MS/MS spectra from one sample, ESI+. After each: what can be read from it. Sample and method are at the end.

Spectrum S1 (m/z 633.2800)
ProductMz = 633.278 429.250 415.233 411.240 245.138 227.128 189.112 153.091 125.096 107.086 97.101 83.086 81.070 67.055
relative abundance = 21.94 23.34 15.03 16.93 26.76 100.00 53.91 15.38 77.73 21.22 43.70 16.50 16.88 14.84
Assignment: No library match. No formula scored well. Low-mass fragments fit 107.086 C8H11+, 97.101 C7H13+, 83.086 C6H11+, 81.070 C6H9+, 67.055 C5H7+. Eluted at 213 s.

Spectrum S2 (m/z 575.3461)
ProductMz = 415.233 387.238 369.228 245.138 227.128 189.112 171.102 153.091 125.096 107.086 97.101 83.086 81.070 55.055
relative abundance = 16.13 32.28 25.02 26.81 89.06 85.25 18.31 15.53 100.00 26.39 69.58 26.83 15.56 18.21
annotation = [C21H35O8+] [C20H35O7+] [C20H33O6+] [C12H21O5+] [C12H19O4+] [C9H17O4+] [C9H15O3+] [C9H13O2+] - [C8H11+] [C7H13+] [C6H11+] [C6H9+] [C4H7+]
Assignment: Ion formula probably C29H51O11+. Eluted at 214 s.

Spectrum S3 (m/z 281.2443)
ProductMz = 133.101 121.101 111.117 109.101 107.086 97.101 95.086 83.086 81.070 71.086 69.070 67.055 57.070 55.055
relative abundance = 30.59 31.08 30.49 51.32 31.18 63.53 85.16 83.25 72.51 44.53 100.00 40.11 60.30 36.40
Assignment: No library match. No formula scored well. Low-mass fragments fit 81.070 C6H9+, 71.086 C5H11+, 69.070 C5H9+, 67.055 C5H7+, 57.070 C4H9+, 55.055 C4H7+. Eluted at 224 s.

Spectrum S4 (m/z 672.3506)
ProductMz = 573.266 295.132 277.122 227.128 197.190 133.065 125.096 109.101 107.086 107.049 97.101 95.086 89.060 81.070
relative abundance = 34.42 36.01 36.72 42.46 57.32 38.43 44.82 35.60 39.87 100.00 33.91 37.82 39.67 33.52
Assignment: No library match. No formula scored well. Low-mass fragments fit 109.101 C8H13+, 107.086 C8H11+, 97.101 C7H13+, 95.086 C7H11+, 89.060 C4H9O2+, 81.070 C6H9+. Possible markers: 89.060 (polyethylene glycol unit). Eluted at 225 s.

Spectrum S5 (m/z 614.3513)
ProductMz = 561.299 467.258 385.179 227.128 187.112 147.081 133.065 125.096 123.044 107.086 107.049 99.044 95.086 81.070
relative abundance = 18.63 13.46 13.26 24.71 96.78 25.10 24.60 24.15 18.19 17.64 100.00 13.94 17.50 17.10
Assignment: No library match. No formula scored well. Low-mass fragments fit 107.086 C8H11+, 95.086 C7H11+, 81.070 C6H9+. Eluted at 230 s.

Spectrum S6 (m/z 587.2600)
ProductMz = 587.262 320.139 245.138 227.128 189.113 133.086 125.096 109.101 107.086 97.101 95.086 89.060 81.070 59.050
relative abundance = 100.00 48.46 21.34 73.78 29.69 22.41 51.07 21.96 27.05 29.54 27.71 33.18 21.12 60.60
annotation = [precursor] [C19H21NaO3+•] [C12H21O5+] [C12H19O4+] [C9H17O4+] - - [C8H13+] [C8H11+] [C7H13+] [C7H11+] - [C6H9+] [C3H7O+]
Assignment: Likely formula C33H40O8 ([M+Na]+, ion C33H40NaO8+). This ion alone may not settle the call. Confidence 0.86. Eluted at 238 s.

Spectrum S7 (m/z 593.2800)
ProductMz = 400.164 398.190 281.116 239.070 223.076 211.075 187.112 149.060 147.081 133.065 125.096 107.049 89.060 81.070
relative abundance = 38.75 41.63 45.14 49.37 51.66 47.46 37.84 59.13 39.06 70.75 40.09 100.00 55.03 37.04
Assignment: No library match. No formula scored well. Low-mass fragments fit 89.060 C4H9O2+, 81.070 C6H9+. Possible markers: 89.060 (polyethylene glycol unit). Eluted at 246 s.

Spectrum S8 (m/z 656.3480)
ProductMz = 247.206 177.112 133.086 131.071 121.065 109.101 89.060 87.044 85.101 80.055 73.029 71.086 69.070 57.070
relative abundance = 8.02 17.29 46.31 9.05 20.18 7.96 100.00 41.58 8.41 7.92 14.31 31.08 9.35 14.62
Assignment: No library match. Candidate ion formulas, none certain: C29H54NO15+ (93% of fragment height). Low-mass fragments fit 109.101 C8H13+, 89.060 C4H9O2+, 87.044 C4H7O2+, 85.101 C6H13+, 73.029 C3H5O2+, 71.086 C5H11+, 69.070 C5H9+, 57.070 C4H9+. Possible markers: 89.060 (polyethylene glycol unit). Eluted at 252 s.

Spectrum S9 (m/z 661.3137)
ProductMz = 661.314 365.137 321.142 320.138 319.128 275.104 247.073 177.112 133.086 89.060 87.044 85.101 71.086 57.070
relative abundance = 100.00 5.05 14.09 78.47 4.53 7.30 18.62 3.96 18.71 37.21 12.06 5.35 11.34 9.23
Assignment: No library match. No formula scored well. Low-mass fragments fit 89.060 C4H9O2+, 87.044 C4H7O2+, 85.101 C6H13+, 71.086 C5H11+, 57.070 C4H9+. Possible markers: 89.060 (polyethylene glycol unit). Eluted at 264 s.

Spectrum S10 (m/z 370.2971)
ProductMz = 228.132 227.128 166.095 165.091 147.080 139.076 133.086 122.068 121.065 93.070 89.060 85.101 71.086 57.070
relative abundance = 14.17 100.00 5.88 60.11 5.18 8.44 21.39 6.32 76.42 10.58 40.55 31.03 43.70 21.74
annotation = - [C12H19O4+] - [C10H13O2+] [C10H11O+] [C8H11O2+] - - [C8H9O+] [C7H9+] - [C6H13+] [C5H11+] [C4H9+]
Assignment: Ion formula probably C21H40NO4+. A better scan would help confirm this. Confidence 0.58. Eluted at 269 s.

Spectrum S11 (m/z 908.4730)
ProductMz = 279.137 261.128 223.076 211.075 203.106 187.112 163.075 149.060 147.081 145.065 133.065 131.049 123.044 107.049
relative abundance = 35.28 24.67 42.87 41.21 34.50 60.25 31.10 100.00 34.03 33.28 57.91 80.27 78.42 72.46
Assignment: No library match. No formula scored well. Eluted at 272 s.

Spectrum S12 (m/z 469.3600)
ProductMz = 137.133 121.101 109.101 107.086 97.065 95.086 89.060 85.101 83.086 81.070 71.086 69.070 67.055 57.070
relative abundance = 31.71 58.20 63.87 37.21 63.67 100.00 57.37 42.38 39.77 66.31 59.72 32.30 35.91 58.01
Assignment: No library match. No formula scored well. Low-mass fragments fit 137.133 C10H17+, 121.101 C9H13+, 109.101 C8H13+, 107.086 C8H11+, 95.086 C7H11+, 89.060 C4H9O2+, 85.101 C6H13+, 83.086 C6H11+, 81.070 C6H9+, 71.086 C5H11+, 69.070 C5H9+, 67.055 C5H7+, 57.070 C4H9+. Possible markers: 89.060 (polyethylene glycol unit). Eluted at 302 s.

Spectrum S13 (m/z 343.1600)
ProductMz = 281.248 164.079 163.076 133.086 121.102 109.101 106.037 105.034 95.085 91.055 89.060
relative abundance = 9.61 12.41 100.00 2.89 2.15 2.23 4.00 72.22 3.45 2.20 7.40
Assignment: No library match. Candidate ion formulas, none certain: C13H27O10+ (78% of fragment height). If right, neutral C13H26O10, [M+H]+. Assuming C13H27O10+: fragment formulas: 163.076 C10H11O2+, 105.034 C7H5O+, 89.060 C4H9O2+. Eluted at 365 s.

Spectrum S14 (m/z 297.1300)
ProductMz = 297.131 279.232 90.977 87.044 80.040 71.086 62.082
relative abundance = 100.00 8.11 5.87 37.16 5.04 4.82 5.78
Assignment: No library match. No formula scored well. Low-mass fragments fit 87.044 C4H7O2+, 71.086 C5H11+. Eluted at 375 s.

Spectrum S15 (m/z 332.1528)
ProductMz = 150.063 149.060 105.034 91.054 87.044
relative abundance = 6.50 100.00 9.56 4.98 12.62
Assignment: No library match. Candidate ion formulas, none certain: C15H26NO5S+ (81% of fragment height). Low-mass fragments fit 87.044 C4H7O2+. Eluted at 426 s.

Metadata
Sample origin: Homo sapiens
MS platform: Q Exactive
Method: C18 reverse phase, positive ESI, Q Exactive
Time: day 5
Extract: ethanol-water (9:1)
Material: arm skin swab
Keywords: SEED, untargeted metabolomics, fecal
